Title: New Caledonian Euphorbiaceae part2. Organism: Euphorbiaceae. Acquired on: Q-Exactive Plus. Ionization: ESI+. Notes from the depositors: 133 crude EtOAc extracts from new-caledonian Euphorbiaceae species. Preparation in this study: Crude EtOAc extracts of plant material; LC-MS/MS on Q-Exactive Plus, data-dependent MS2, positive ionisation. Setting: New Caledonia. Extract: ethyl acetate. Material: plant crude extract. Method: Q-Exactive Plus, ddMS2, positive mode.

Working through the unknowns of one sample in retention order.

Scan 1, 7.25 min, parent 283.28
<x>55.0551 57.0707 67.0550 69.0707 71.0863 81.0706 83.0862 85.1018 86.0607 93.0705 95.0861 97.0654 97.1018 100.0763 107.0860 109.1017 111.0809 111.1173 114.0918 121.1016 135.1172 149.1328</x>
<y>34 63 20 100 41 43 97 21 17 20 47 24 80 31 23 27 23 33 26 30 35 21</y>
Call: Low-mass fragments fit 83.0862 C6H11+, 81.0706 C6H9+.

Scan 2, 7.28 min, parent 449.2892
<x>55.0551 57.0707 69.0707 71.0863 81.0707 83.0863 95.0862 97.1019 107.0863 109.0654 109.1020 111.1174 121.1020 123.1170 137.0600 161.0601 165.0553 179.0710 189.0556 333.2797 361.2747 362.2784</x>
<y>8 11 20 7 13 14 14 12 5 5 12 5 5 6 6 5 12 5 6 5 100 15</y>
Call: Low-mass fragments fit 123.1170 C9H15+, 111.1174 C8H15+, 109.1020 C8H13+, 97.1019 C7H13+, 95.0862 C7H11+.

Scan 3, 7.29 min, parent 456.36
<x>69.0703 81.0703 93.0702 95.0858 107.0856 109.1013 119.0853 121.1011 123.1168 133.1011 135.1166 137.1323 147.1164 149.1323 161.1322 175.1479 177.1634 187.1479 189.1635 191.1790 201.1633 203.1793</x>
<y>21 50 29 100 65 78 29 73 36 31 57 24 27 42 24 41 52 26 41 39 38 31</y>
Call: Low-mass fragments fit 149.1323 C11H17+, 137.1323 C10H17+, 133.1011 C10H13+, 123.1168 C9H15+, 119.0853 C9H11+, 109.1013 C8H13+, 107.0856 C8H11+, 95.0858 C7H11+, 93.0702 C7H9+, 81.0703 C6H9+, 69.0703 C5H9+.

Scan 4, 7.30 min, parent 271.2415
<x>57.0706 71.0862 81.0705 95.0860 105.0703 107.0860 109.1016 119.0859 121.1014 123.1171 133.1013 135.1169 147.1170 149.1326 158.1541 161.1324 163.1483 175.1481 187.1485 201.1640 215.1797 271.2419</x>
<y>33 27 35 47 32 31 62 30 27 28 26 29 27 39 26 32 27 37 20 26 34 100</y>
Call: Low-mass fragments fit 163.1483 C12H19+, 161.1324 C12H17+, 149.1326 C11H17+, 147.1170 C11H15+, 133.1013 C10H13+, 123.1171 C9H15+, 119.0859 C9H11+, 109.1016 C8H13+, 107.0860 C8H11+, 105.0703 C8H9+, 95.0860 C7H11+, 81.0705 C6H9+, 71.0862 C5H11+.

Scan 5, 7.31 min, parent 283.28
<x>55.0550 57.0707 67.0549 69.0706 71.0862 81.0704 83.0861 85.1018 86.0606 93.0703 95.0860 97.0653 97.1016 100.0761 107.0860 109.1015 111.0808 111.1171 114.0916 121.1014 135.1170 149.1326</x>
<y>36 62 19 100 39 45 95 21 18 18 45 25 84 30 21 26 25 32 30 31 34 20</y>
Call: Low-mass fragments fit 83.0861 C6H11+, 81.0704 C6H9+, 71.0862 C5H11+, 69.0706 C5H9+, 67.0549 C5H7+.

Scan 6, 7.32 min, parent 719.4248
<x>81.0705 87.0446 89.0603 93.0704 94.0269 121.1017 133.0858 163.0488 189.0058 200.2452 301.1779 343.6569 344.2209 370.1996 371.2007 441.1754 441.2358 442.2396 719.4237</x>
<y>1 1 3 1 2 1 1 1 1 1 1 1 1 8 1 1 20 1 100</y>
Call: Low-mass fragments fit 89.0603 C4H9O2+.

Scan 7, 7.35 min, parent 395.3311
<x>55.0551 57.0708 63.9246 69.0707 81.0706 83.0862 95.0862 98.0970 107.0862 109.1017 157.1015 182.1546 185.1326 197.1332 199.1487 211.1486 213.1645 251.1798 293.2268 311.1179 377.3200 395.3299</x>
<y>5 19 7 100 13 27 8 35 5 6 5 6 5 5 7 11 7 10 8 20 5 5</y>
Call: Low-mass fragments fit 157.1015 C12H13+, 109.1017 C8H13+, 98.0970 C6H12N+, 95.0862 C7H11+, 83.0862 C6H11+, 81.0706 C6H9+.

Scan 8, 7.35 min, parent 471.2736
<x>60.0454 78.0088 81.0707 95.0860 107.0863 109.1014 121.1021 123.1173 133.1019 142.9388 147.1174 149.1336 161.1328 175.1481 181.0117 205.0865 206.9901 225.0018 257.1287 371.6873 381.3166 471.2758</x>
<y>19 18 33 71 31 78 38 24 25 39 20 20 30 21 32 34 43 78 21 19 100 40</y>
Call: Low-mass fragments fit 161.1328 C12H17+, 147.1174 C11H15+, 133.1019 C10H13+, 123.1173 C9H15+, 109.1014 C8H13+, 95.0860 C7H11+.

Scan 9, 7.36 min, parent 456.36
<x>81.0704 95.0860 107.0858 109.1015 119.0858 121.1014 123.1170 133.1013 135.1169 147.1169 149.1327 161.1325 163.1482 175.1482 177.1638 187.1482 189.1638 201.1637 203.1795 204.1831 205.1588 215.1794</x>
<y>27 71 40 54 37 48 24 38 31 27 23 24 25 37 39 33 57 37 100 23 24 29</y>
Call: Low-mass fragments fit 163.1482 C12H19+, 161.1325 C12H17+, 149.1327 C11H17+, 147.1169 C11H15+, 133.1013 C10H13+, 123.1170 C9H15+, 119.0858 C9H11+, 109.1015 C8H13+, 107.0858 C8H11+, 95.0860 C7H11+, 81.0704 C6H9+.

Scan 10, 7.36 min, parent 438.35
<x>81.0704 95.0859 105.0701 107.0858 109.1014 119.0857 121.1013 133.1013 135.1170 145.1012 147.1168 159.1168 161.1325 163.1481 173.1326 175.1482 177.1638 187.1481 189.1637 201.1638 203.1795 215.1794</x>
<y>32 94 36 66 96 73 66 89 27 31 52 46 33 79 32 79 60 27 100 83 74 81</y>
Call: Low-mass fragments fit 173.1326 C13H17+, 163.1481 C12H19+, 161.1325 C12H17+, 159.1168 C12H15+, 147.1168 C11H15+, 145.1012 C11H13+, 133.1013 C10H13+, 119.0857 C9H11+, 109.1014 C8H13+, 107.0858 C8H11+, 105.0701 C8H9+, 95.0859 C7H11+, 81.0704 C6H9+.

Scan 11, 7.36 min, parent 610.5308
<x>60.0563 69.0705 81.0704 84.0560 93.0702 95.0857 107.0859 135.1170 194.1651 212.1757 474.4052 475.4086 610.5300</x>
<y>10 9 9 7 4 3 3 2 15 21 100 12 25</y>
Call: Low-mass fragments fit 84.0560 C3H6N3+, 81.0704 C6H9+, 69.0705 C5H9+.

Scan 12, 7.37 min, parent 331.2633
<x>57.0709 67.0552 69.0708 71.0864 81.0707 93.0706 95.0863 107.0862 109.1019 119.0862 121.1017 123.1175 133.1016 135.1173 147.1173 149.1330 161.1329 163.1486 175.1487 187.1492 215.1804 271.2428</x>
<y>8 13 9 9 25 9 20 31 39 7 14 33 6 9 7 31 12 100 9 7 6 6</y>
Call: Low-mass fragments fit 163.1486 C12H19+, 161.1329 C12H17+, 149.1330 C11H17+, 147.1173 C11H15+, 133.1016 C10H13+, 123.1175 C9H15+, 119.0862 C9H11+, 109.1019 C8H13+, 107.0862 C8H11+, 95.0863 C7H11+, 93.0706 C7H9+.

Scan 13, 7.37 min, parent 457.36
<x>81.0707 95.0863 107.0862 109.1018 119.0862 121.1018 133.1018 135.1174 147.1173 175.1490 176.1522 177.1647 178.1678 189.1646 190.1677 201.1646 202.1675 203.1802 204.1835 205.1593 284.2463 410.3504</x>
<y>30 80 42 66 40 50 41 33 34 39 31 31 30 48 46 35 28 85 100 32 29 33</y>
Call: Low-mass fragments fit 147.1173 C11H15+, 133.1018 C10H13+, 119.0862 C9H11+, 109.1018 C8H13+, 107.0862 C8H11+, 95.0863 C7H11+.

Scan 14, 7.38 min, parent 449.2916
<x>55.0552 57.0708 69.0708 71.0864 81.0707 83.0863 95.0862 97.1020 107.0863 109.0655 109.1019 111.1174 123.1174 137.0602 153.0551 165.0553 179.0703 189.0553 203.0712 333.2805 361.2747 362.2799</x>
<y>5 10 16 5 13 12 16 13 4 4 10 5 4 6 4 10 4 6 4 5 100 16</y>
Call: Low-mass fragments fit 137.0602 C8H9O2+, 109.1019 C8H13+, 97.1020 C7H13+, 95.0862 C7H11+.

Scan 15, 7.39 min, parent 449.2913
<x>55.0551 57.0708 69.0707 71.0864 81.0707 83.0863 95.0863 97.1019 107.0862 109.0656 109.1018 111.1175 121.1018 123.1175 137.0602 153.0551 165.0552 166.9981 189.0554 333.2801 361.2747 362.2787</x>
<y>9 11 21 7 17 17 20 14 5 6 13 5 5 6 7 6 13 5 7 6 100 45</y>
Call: Low-mass fragments fit 153.0551 C8H9O3+, 137.0602 C8H9O2+, 123.1175 C9H15+, 111.1175 C8H15+, 109.1018 C8H13+, 109.0656 C7H9O+, 107.0862 C8H11+, 97.1019 C7H13+, 95.0863 C7H11+.
